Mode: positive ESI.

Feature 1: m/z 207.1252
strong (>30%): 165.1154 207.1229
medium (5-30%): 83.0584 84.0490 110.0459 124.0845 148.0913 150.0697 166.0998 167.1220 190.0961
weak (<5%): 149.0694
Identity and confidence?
The ion is C10H15N4O+. This scan alone may not settle the call. Retention time: 9.3 min.

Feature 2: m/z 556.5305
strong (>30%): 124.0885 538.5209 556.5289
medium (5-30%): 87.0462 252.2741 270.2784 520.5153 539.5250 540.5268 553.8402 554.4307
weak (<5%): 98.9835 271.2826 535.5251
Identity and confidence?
C34H70NO4+; most likely C34H69NO4 as [M+H]+. No structure assigned. Class: Sphingolipids. Retention time: 9.3 min.
Peaks: m/z 270.2784 C17H36NO+ | m/z 538.5209 C34H68NO3+ (loss of H2O) | m/z 556.5289 C34H70NO4+ (precursor)

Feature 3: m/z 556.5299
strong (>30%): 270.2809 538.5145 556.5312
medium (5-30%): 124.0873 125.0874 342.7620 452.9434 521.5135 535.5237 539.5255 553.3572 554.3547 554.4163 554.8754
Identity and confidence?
Tentative composition C34H70NO4+. Retention time: 9.3 min.

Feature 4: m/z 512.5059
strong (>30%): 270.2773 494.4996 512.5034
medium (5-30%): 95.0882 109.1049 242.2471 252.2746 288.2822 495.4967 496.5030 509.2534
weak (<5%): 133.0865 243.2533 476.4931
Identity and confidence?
The ion is C32H66NO3+. This scan alone may not settle the call. Retention time: 9.4 min.

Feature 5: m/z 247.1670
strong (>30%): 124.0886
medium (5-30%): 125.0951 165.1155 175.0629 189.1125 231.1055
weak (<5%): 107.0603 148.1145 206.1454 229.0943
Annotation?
Tentative composition C12H19N6+. This scan alone may not settle the call. Much of the strong signal is not assigned to this ion. Retention time: 9.4 min.

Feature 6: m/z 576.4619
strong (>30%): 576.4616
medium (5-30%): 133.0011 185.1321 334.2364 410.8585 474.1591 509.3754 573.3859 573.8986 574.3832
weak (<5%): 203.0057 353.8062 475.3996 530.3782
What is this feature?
Tentative composition C33H63NNaO5+. Another ion of the same compound would help confirm this. Retention time: 9.5 min.

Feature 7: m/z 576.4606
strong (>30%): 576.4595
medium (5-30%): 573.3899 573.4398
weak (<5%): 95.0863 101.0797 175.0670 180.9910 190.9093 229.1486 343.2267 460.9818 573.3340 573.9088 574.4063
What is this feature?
Tentative composition C33H63NNaO5+. Another ion of the same compound would help confirm this. Retention time: 9.6 min.

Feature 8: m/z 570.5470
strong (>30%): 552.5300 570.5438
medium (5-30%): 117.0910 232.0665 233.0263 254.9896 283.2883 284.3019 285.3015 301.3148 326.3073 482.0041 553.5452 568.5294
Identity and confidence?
Tentative composition C35H72NO4+. Retention time: 9.6 min.

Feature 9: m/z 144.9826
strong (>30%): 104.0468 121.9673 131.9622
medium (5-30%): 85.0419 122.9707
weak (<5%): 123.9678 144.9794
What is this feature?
Tentative composition C5H2N2NaS+. This scan alone may not settle the call. Much of the strong signal is not assigned to this ion. Retention time: 9.6 min.

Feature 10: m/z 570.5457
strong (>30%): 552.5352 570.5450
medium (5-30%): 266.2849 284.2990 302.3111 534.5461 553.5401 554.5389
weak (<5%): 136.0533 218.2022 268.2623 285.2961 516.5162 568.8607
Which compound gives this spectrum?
C35H72NO4+; most likely C35H71NO4 as [M+H]+. No structure assigned. Class: Sphingolipids. Retention time: 9.7 min.
Peaks: m/z 266.2849 C18H36N+ | m/z 268.2623 C17H34NO+ | m/z 552.5352 C35H70NO3+ (loss of H2O) | m/z 570.5450 C35H72NO4+ (precursor)

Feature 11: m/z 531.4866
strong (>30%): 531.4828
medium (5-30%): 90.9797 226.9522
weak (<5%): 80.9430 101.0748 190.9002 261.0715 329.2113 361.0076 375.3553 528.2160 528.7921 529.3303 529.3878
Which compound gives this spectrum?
Tentative composition C32H64N2NaO2+. Another ion of the same compound would help confirm this. Retention time: 9.7 min.

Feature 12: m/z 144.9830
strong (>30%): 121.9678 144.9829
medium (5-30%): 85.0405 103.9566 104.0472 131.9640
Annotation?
Tentative composition C5H2N2NaS+. This scan alone may not settle the call. Much of the strong signal is not assigned to this ion. Retention time: 9.7 min.

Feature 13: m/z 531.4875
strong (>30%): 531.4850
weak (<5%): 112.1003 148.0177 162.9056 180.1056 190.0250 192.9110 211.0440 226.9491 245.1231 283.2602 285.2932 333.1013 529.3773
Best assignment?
Tentative composition C32H64N2NaO2+. Another ion of the same compound would help confirm this. Retention time: 9.7 min.

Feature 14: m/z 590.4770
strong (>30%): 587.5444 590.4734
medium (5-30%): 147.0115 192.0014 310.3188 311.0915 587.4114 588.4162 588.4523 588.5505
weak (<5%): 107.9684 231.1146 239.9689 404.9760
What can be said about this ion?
Tentative composition C34H65NNaO5+. Another ion of the same compound would help confirm this. Retention time: 9.7 min.

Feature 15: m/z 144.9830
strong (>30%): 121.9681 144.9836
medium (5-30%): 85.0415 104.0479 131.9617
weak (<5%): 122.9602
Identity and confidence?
Likely inorganic or metal-containing ion. Retention time: 9.7 min.

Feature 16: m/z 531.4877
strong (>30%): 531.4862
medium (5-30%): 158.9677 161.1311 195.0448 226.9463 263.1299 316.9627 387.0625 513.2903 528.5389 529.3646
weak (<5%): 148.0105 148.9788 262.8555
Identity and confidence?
Tentative composition C32H64N2NaO2+. Another ion of the same compound would help confirm this. Retention time: 9.8 min.

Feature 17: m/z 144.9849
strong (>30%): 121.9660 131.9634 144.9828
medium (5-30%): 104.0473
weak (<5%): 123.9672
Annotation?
Likely inorganic or metal-containing ion. This scan alone may not settle the call. Retention time: 9.8 min.

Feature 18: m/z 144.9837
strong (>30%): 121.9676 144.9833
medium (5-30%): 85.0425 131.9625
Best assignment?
Tentative composition C5H2N2NaS+. This scan alone may not settle the call. Much of the strong signal is not assigned to this ion. Retention time: 9.8 min.

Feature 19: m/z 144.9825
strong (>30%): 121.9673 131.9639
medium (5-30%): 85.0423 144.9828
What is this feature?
Likely inorganic or metal-containing ion. Retention time: 9.8 min.

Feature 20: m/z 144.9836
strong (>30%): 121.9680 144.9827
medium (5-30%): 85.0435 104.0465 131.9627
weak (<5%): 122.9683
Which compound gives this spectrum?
Tentative composition C5H2N2NaS+. This scan alone may not settle the call. Much of the strong signal is not assigned to this ion. Retention time: 9.8 min.

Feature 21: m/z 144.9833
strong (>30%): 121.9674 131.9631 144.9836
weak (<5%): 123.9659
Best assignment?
Likely inorganic or metal-containing ion. Retention time: 9.9 min.

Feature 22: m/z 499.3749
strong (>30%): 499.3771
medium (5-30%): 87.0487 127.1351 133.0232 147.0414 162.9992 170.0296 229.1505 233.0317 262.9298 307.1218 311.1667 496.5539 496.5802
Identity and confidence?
Tentative composition C30H52NaO4+. Retention time: 9.9 min.

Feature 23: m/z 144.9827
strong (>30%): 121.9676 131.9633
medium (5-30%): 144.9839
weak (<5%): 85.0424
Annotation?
Likely inorganic or metal-containing ion. Retention time: 9.9 min.

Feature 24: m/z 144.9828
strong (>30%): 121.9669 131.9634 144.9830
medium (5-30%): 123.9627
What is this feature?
Likely inorganic or metal-containing ion. Retention time: 9.9 min.

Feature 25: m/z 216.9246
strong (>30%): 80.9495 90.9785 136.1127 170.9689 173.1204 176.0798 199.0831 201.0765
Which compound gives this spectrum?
Reads as salt cluster ion (C2O2ClF3Na3+). This scan alone may not settle the call. Retention time: 10.0 min.

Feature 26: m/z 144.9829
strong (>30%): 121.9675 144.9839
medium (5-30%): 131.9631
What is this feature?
Likely inorganic or metal-containing ion. Retention time: 10.0 min.

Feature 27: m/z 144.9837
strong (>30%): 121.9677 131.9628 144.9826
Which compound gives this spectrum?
Tentative composition C5H2N2NaS+. This scan alone may not settle the call. Much of the strong signal is not assigned to this ion. Retention time: 10.0 min.

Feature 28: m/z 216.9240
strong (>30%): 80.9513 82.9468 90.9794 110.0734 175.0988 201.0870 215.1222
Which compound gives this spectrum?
Likely inorganic or metal-containing ion. Retention time: 10.1 min.

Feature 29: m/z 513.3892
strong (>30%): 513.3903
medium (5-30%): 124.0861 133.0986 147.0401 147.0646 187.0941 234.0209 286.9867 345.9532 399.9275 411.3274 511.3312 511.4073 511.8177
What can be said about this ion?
Low-mass fragments fit 124.0861 C6H10N3+. No formula scored well. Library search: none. Retention time: 10.2 min.

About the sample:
Sample origin: Homo sapiens
Acquired on: maXis impact HD
Study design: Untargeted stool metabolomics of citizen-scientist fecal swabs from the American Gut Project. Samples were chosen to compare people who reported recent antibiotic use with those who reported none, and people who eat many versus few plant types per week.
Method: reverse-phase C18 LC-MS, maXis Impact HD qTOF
Material: stool (fecal swab)
Extract: 90% ethanol-water
Project: American Gut Phase 1 - Metabolomics
